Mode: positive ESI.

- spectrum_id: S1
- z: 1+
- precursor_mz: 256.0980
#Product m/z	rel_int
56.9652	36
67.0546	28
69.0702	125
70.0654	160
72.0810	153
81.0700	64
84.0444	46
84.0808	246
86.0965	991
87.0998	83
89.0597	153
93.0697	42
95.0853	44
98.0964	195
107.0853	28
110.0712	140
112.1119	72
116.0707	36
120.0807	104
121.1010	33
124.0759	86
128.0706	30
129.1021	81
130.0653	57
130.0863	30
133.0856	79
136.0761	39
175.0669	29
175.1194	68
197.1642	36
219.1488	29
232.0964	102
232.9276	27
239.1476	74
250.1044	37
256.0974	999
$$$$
Fragments with one fitting formula: 130.0653 C9H8N+, 124.0759 C7H10NO+, 120.0807 C8H10N+, 98.0964 C6H12N+, 89.0597 C4H9O2+, 86.0965 C5H12N+, 84.0808 C5H10N+, 81.0700 C6H9+, 72.0810 C4H10N+, 70.0654 C4H8N+, 69.0702 C5H9+. Commonly read as 89.0597 (polyethylene glycol unit), 86.0965 (leucine or isoleucine immonium), 84.0808 (lysine or pipecolate immonium), though other structures fit. Observed at 197 s.

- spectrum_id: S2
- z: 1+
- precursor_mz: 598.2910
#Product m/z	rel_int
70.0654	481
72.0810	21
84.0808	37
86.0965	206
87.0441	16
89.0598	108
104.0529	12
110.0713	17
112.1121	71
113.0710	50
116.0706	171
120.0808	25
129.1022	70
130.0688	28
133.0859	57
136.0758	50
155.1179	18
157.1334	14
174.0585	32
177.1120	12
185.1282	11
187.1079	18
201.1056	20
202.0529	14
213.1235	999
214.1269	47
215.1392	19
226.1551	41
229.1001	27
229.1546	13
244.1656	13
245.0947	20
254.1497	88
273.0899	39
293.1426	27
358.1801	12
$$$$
Fragments with one fitting formula: 136.0758 C8H10NO+, 133.0859 C6H13O3+, 129.1022 C6H13N2O+, 116.0706 C5H10NO2+, 113.0710 C5H9N2O+, 112.1121 C7H14N+, 89.0598 C4H9O2+, 86.0965 C5H12N+, 70.0654 C4H8N+. Commonly read as 86.0965 (leucine or isoleucine immonium), 70.0654 (proline immonium), though other structures fit. Observed at 177 s.

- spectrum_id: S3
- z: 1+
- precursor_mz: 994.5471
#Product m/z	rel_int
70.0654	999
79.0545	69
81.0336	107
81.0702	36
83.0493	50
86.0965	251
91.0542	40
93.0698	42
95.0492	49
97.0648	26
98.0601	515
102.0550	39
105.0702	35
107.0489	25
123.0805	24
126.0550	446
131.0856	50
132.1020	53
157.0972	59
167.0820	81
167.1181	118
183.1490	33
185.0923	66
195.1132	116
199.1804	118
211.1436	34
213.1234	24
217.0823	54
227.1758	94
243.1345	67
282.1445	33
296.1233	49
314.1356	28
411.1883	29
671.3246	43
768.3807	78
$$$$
Fragments with one fitting formula: 167.1181 C9H15N2O+, 157.0972 C7H13N2O2+, 132.1020 C6H14NO2+, 131.0856 C10H11+, 126.0550 C6H8NO2+, 98.0601 C5H8NO+, 86.0965 C5H12N+, 83.0493 C5H7O+, 81.0336 C5H5O+, 79.0545 C6H7+, 70.0654 C4H8N+. Commonly read as 86.0965 (leucine or isoleucine immonium), 70.0654 (proline immonium), though other structures fit. Observed at 197 s.

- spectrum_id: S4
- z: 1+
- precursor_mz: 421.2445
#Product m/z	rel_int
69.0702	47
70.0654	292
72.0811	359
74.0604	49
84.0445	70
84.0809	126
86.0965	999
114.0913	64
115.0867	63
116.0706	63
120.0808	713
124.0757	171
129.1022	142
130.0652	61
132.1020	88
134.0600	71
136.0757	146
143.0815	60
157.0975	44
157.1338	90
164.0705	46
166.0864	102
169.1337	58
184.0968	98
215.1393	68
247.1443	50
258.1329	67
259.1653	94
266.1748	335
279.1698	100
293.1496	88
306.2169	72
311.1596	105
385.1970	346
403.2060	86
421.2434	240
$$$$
Ion formula probably C21H33N4O5+. This ion alone may not settle the call. Observed at 181 s.
Assigned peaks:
- 69.0702: C5H9+
- 70.0654: C4H8N+
- 72.0811: C4H10N+
- 74.0604: C3H8NO+
- 84.0445: C4H6NO+
- 84.0809: C5H10N+
- 86.0965: C5H12N+
- 114.0913: C6H12NO+
- 115.0867: C5H11N2O+
- 116.0706: C5H10NO2+
- 120.0808: C8H10N+
- 124.0757: C7H10NO+
- 129.1022: C6H13N2O+
- 130.0652: C9H8N+
- 132.1020: C6H14NO2+
- 134.0600: C8H8NO+
- 136.0757: C8H10NO+
- 143.0815: C6H11N2O2+
- 157.0975: C7H13N2O2+
- 157.1338: C8H17N2O+
- 164.0705: C9H10NO2+
- 166.0864: C9H12NO2+
- 169.1337: C9H17N2O+
- 184.0968: C9H14NO3+
- 215.1393: C10H19N2O3+
- 247.1443: C14H19N2O2+
- 258.1329: C12H20NO5+
- 259.1653: C12H23N2O4+
- 266.1748: C15H24NO3+
- 279.1698: C15H23N2O3+
- 293.1496: C15H21N2O4+
- 306.2169: C17H28N3O2+
- 311.1596: C15H23N2O5+
- 421.2434: C21H33N4O5+ (precursor)

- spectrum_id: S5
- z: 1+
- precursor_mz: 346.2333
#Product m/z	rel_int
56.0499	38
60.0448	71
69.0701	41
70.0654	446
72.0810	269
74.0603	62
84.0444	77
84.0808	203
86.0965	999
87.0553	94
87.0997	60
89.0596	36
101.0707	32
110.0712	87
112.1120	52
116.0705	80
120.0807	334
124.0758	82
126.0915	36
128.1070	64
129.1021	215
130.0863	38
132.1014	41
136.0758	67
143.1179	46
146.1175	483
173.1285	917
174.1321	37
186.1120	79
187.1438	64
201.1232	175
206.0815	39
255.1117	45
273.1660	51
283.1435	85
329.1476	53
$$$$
Ion C16H32N3O5+, likely [M+H]+ of C16H31N3O5; structure open. Observed at 201 s.
Assigned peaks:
- 60.0448: C2H6NO+
- 69.0701: C5H9+
- 70.0654: C4H8N+
- 72.0810: C4H10N+
- 74.0603: C3H8NO+
- 84.0444: C4H6NO+
- 84.0808: C5H10N+
- 86.0965: C5H12N+
- 87.0553: C3H7N2O+
- 110.0712: C5H8N3+
- 112.1120: C7H14N+
- 116.0705: C5H10NO2+
- 120.0807: C8H10N+
- 124.0758: C7H10NO+
- 128.1070: C7H14NO+
- 129.1021: C6H13N2O+
- 132.1014: C6H14NO2+
- 136.0758: C8H10NO+
- 143.1179: C7H15N2O+
- 146.1175: C7H16NO2+
- 173.1285: C8H17N2O2+
- 186.1120: C9H16NO3+
- 187.1438: C9H19N2O2+
- 201.1232: C9H17N2O3+

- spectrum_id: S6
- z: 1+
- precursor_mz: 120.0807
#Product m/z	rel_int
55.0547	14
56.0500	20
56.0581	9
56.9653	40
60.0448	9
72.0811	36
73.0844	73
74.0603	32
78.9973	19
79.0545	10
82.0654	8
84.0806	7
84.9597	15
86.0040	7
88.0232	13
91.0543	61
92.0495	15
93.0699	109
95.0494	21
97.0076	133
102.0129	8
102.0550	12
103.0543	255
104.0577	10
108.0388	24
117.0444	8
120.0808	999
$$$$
The ion is C8H10N+. A better scan would help confirm this. Observed at 180 s.
Assigned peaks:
- 55.0547: C4H7+
- 56.0500: C3H6N+
- 91.0543: C7H7+
- 92.0495: C6H6N+
- 93.0699: C7H9+
- 103.0543: C8H7+
- 120.0808: C8H10N+ (precursor)

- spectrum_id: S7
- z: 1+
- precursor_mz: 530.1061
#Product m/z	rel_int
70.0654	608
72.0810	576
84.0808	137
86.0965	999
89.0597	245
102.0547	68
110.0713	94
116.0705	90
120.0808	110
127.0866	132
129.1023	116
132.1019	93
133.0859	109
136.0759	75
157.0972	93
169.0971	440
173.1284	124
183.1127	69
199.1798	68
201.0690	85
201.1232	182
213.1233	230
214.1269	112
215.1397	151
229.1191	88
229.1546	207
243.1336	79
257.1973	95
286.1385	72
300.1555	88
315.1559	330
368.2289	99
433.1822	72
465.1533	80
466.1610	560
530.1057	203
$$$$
Fragments with one fitting formula: 157.0972 C7H13N2O2+, 136.0759 C8H10NO+, 133.0859 C6H13O3+, 132.1019 C6H14NO2+, 129.1023 C6H13N2O+, 127.0866 C6H11N2O+, 120.0808 C8H10N+, 116.0705 C5H10NO2+, 102.0547 C4H8NO2+, 89.0597 C4H9O2+, 86.0965 C5H12N+, 84.0808 C5H10N+, 72.0810 C4H10N+, 70.0654 C4H8N+. Commonly read as 89.0597 (polyethylene glycol unit), 86.0965 (leucine or isoleucine immonium), 70.0654 (proline immonium), though other structures fit. Observed at 181 s.

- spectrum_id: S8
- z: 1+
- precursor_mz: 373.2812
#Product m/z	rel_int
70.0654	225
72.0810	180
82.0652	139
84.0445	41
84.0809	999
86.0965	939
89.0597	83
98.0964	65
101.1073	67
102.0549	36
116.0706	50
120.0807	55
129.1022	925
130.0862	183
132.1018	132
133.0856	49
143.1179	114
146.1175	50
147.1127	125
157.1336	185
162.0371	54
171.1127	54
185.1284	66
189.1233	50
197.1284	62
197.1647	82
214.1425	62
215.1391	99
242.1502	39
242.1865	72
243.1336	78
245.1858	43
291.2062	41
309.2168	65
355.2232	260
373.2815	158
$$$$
[M+H]+ of C18H36N4O4; a weak lead is Leu-Lys-Leu, CC(C)CC(N)C(=O)NC(CCCCN)C(=O)NC(CC(C)C)C(=O)O or something close to it. Observed at 173 s.
Assigned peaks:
- 70.0654: C4H8N+
- 72.0810: C4H10N+
- 82.0652: C5H8N+
- 84.0445: C4H6NO+
- 84.0809: C5H10N+
- 86.0965: C5H12N+
- 98.0964: C6H12N+
- 101.1073: C5H13N2+
- 116.0706: C5H10NO2+
- 120.0807: C8H10N+
- 129.1022: C6H13N2O+
- 130.0862: C6H12NO2+
- 132.1018: C6H14NO2+
- 143.1179: C7H15N2O+
- 146.1175: C7H16NO2+
- 147.1127: C6H15N2O2+
- 157.1336: C8H17N2O+
- 171.1127: C8H15N2O2+
- 185.1284: C9H17N2O2+
- 189.1233: C8H17N2O3+
- 197.1284: C10H17N2O2+
- 197.1647: C11H21N2O+
- 215.1391: C10H19N2O3+
- 242.1865: C12H24N3O2+
- 243.1336: C11H19N2O4+
- 245.1858: C12H25N2O3+
- 291.2062: C17H27N2O2+
- 309.2168: C17H29N2O3+
- 373.2815: C18H37N4O4+ (precursor)

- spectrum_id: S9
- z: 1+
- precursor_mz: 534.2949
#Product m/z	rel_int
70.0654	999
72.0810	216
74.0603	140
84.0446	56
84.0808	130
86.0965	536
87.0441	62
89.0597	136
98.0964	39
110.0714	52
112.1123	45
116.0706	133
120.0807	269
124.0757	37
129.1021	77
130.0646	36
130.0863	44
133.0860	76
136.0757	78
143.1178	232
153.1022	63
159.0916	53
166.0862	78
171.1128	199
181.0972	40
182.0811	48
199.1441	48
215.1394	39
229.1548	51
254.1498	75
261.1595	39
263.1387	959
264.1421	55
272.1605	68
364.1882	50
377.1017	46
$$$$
Fragments with one fitting formula: 159.0916 C10H11N2+, 153.1022 C8H13N2O+, 143.1178 C7H15N2O+, 136.0757 C8H10NO+, 133.0860 C6H13O3+, 120.0807 C8H10N+, 116.0706 C5H10NO2+, 89.0597 C4H9O2+, 87.0441 C4H7O2+, 86.0965 C5H12N+, 84.0808 C5H10N+, 84.0446 C4H6NO+, 74.0603 C3H8NO+, 72.0810 C4H10N+, 70.0654 C4H8N+. Commonly read as 120.0807 (phenylalanine immonium), 86.0965 (leucine or isoleucine immonium), 70.0654 (proline immonium), though other structures fit. Observed at 198 s.

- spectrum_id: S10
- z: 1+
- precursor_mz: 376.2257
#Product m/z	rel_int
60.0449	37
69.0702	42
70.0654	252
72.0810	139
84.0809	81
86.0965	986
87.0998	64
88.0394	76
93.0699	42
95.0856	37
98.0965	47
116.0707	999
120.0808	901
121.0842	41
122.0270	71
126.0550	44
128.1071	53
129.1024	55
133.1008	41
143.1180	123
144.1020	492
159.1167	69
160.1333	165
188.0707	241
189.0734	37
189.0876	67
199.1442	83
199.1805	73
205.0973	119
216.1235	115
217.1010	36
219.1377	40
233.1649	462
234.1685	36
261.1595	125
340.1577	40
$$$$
Fragments with one fitting formula: 160.1333 C8H18NO2+, 159.1167 C12H15+, 144.1020 C7H14NO2+, 143.1180 C7H15N2O+, 129.1024 C6H13N2O+, 128.1071 C7H14NO+, 120.0808 C8H10N+, 116.0707 C5H10NO2+, 88.0394 C3H6NO2+, 86.0965 C5H12N+, 84.0809 C5H10N+, 72.0810 C4H10N+, 70.0654 C4H8N+. Commonly read as 120.0808 (phenylalanine immonium), 86.0965 (leucine or isoleucine immonium), 70.0654 (proline immonium), though other structures fit. Ranked ion formulas (unconfirmed): C17H34N3O4S+ 0.38. Observed at 170 s.

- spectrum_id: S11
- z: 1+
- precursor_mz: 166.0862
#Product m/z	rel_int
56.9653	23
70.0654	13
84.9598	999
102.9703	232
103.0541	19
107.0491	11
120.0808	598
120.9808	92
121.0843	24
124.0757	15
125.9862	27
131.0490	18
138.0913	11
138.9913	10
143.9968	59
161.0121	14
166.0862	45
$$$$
The ion is C9H12NO2+. Possibly formed in the source. Much of the strong signal is not assigned to this ion. Observed at 185 s.

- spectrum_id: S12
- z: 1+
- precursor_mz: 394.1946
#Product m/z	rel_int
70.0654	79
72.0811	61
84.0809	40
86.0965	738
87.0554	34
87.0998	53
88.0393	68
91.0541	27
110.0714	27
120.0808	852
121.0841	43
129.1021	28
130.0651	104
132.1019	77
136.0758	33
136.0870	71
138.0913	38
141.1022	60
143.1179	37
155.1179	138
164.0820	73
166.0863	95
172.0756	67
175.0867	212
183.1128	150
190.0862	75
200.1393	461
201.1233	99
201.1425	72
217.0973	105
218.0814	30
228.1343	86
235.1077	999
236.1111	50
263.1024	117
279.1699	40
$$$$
Ion C19H28N3O6+, likely [M+H]+ of C19H27N3O6; structure open. Likely class: Polypeptides. Observed at 182 s.
Assigned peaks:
- 70.0654: C4H8N+
- 72.0811: C4H10N+
- 84.0809: C5H10N+
- 86.0965: C5H12N+
- 88.0393: C3H6NO2+
- 120.0808: C8H10N+
- 130.0651: C9H8N+
- 132.1019: C6H14NO2+
- 136.0870: C7H10N3+
- 141.1022: C7H13N2O+
- 155.1179: C8H15N2O+
- 164.0820: C8H10N3O+
- 166.0863: C9H12NO2+
- 172.0756: C11H10NO+
- 175.0867: C10H11N2O+
- 183.1128: C9H15N2O2+
- 190.0862: C11H12NO2+
- 200.1393: C9H18N3O2+
- 201.1233: C9H17N2O3+
- 217.0973: C12H13N2O2+
- 228.1343: C10H18N3O3+
- 235.1077: C12H15N2O3+
- 263.1024: C13H15N2O4+
Structure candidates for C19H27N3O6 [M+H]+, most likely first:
- Asp-Phe-Leu, CC(C)CC(NC(=O)C(Cc1ccccc1)NC(=O)C(N)CC(=O)O)C(=O)O 30%
- Asp-Phe-Ile, CCC(C)C(NC(=O)C(Cc1ccccc1)NC(=O)C(N)CC(=O)O)C(=O)O 18%
- other 52%

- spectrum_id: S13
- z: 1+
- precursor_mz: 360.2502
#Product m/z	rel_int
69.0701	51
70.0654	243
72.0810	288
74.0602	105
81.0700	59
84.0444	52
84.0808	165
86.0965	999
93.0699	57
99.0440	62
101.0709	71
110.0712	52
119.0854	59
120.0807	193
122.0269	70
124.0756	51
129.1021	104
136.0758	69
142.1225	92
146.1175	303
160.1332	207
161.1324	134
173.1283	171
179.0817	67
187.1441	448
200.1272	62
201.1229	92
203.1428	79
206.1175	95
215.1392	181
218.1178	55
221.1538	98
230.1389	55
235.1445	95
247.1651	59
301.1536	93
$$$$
Ion C17H34N3O5+, likely [M+H]+ of C17H33N3O5; structure open. A better scan would help confirm this. Observed at 205 s.
Assigned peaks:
- 69.0701: C5H9+
- 70.0654: C4H8N+
- 72.0810: C4H10N+
- 74.0602: C3H8NO+
- 81.0700: C6H9+
- 84.0444: C4H6NO+
- 84.0808: C5H10N+
- 86.0965: C5H12N+
- 93.0699: C7H9+
- 99.0440: C5H7O2+
- 101.0709: C4H9N2O+
- 110.0712: C5H8N3+
- 119.0854: C9H11+
- 120.0807: C8H10N+
- 124.0756: C7H10NO+
- 129.1021: C6H13N2O+
- 136.0758: C8H10NO+
- 142.1225: C8H16NO+
- 146.1175: C7H16NO2+
- 160.1332: C8H18NO2+
- 161.1324: C12H17+
- 173.1283: C8H17N2O2+
- 179.0817: C9H11N2O2+
- 187.1441: C9H19N2O2+
- 200.1272: C10H18NO3+
- 201.1229: C9H17N2O3+
- 203.1428: C14H19O+
- 215.1392: C10H19N2O3+
- 221.1538: C14H21O2+
- 230.1389: C11H20NO4+
- 247.1651: C11H23N2O4+

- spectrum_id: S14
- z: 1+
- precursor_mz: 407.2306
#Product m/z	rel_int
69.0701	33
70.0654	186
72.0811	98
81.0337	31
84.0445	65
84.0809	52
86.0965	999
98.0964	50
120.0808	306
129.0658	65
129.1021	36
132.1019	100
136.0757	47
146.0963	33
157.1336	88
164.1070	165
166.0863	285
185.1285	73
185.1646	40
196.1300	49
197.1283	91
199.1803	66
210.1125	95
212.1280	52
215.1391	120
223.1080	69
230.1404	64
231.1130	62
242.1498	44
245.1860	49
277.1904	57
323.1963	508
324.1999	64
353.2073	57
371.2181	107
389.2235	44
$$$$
Fragments with one fitting formula: 164.1070 C10H14NO+, 157.1336 C8H17N2O+, 132.1019 C6H14NO2+, 129.0658 C5H9N2O2+, 120.0808 C8H10N+, 98.0964 C6H12N+, 86.0965 C5H12N+, 84.0809 C5H10N+, 84.0445 C4H6NO+, 72.0811 C4H10N+, 70.0654 C4H8N+. Commonly read as 120.0808 (phenylalanine immonium), 86.0965 (leucine or isoleucine immonium), 70.0654 (proline immonium), though other structures fit. Observed at 169 s.

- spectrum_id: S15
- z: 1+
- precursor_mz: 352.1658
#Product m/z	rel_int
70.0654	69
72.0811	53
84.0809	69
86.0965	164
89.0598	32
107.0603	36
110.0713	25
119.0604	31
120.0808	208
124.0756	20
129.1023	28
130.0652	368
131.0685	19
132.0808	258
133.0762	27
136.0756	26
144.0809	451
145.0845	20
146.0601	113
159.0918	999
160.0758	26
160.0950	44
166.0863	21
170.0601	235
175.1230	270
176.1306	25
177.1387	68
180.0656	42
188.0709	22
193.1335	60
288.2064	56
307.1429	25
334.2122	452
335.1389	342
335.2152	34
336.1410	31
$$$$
[M+H]+ of C20H21N3O3; probably Trp-Phe, NC(Cc1c[nH]c2ccccc12)C(=O)NC(Cc1ccccc1)C(=O)O or a near isomer. Likely class: Carboxylic acids and derivatives. Observed at 196 s.
Assigned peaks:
- 70.0654: C4H8N+
- 72.0811: C4H10N+
- 84.0809: C5H10N+
- 86.0965: C5H12N+
- 120.0808: C8H10N+
- 130.0652: C9H8N+
- 132.0808: C9H10N+
- 144.0809: C10H10N+
- 146.0601: C9H8NO+
- 159.0918: C10H11N2+
- 170.0601: C11H8NO+
- 175.1230: C11H15N2+
- 177.1387: C11H17N2+
- 180.0656: C9H10NO3+
- 193.1335: C11H17N2O+
- 335.1389: C20H19N2O3+
Structure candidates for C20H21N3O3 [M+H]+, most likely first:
- Trp-Phe, NC(Cc1c[nH]c2ccccc12)C(=O)NC(Cc1ccccc1)C(=O)O 89%
- other 11%

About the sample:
Species: Homo sapiens
Mass spectrometer: Q Exactive
Study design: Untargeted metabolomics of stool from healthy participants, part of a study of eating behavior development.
This injection: clinical group: healthy; method: C18 RP-UHPLC, Q Exactive, positive mode; extract: ethanol-water (9:1); material: stool
Project: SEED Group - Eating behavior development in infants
